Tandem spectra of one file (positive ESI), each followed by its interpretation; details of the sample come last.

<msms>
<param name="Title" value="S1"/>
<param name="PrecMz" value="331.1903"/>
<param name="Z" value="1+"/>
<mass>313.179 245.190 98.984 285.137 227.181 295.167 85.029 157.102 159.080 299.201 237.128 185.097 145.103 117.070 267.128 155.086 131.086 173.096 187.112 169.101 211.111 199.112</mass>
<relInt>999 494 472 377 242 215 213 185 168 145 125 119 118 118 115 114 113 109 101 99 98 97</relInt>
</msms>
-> Ion formula probably C20H27O4+. Eluted at 787 s. Energy setting: 32.

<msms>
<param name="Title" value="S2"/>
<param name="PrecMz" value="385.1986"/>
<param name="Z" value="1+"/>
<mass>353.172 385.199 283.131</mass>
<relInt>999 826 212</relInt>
<assignment>"C20H26NaO4+ (CH4O lost)" "C21H30NaO5+ precursor" "C16H20NaO3+ (C5H10O2 lost)"</assignment>
</msms>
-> Ion formula probably C21H30NaO5+. Eluted at 787 s. Energy setting: 32.
Candidates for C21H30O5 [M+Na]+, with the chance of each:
Eurotiumide G, CCCCCC1OC(OC)c2c3c(cc(O)c2C1OC)C=CC(C)(C)O3, p=15%
other, p=85%

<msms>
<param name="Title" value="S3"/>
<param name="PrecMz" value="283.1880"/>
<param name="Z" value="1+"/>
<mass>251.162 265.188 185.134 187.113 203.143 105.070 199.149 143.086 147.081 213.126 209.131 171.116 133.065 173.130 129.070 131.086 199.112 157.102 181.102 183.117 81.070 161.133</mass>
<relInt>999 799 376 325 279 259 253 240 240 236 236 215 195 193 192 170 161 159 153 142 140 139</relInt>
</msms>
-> Ion formula probably C14H28NaO4+. This scan alone may not settle the call. Eluted at 787 s. Energy setting: 32.

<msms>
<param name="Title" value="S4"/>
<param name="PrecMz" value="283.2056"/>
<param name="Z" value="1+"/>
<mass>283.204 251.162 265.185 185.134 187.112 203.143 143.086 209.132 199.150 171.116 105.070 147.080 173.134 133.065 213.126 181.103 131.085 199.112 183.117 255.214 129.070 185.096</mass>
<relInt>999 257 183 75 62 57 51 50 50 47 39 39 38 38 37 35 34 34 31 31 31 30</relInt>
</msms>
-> Small ions: 143.086 C11H11+, 131.085 C10H11+, 129.070 C10H9+, 105.070 C8H9+. The spectrum may be mixed. Eluted at 787 s. Energy setting: 32.

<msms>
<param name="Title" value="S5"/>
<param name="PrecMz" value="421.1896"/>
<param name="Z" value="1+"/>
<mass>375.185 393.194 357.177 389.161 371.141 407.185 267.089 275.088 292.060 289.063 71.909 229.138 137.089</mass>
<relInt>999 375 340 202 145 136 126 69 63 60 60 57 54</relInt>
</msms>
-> Losses from the precursor: CO to 393.194, CH2O2 to 375.185. Eluted at 788 s. Energy setting: 32.

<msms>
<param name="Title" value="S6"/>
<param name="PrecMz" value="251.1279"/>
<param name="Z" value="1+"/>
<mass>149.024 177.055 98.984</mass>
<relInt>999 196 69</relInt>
<assignment>"C8H5O3+ (C6H14O lost)" "C10H9O3+ (C4H10O lost)" ""</assignment>
</msms>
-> Ion C14H19O4+, likely [M+H]+ of C14H18O4; structure open. Likely class: Benzene and substituted derivatives. The spectrum may be mixed. Eluted at 788 s. Energy setting: 32.
Candidates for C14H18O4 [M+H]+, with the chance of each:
2-O-butyl 1-O-ethyl benzene-1,2-dicarboxylate, CCCCOC(=O)c1ccccc1C(=O)OCC, p=7%
1-O-ethyl 2-O-(2-methylpropyl) benzene-1,2-dicarboxylate, CCOC(=O)c1ccccc1C(=O)OCC(C)C, p=4%
other, p=89%

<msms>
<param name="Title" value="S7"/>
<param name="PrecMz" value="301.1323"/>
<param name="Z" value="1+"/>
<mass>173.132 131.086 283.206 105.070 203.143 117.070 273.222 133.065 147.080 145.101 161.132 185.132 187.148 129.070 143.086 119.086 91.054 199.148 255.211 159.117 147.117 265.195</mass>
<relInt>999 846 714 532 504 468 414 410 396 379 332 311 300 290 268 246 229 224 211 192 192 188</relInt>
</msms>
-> Small ions: 161.132 C12H17+, 159.117 C12H15+, 147.117 C11H15+, 145.101 C11H13+, 143.086 C11H11+, 131.086 C10H11+, 129.070 C10H9+, 119.086 C9H11+, 117.070 C9H9+, 105.070 C8H9+, 91.054 C7H7+. Commonly read as 91.054 (benzyl or tropylium), though other structures fit. The spectrum may be mixed. Eluted at 786 s. Energy setting: 32.

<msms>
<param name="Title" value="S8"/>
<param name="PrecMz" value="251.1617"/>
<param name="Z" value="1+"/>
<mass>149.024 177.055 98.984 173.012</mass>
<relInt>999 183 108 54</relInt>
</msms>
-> Ion formula probably C13H24NaO3+. This ion alone may not settle the call. Much of the strong signal is not assigned to this ion. Eluted at 787 s. Energy setting: 32.

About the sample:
Instrument: Thermo Q Exactive HF-X Orbitrap
Sample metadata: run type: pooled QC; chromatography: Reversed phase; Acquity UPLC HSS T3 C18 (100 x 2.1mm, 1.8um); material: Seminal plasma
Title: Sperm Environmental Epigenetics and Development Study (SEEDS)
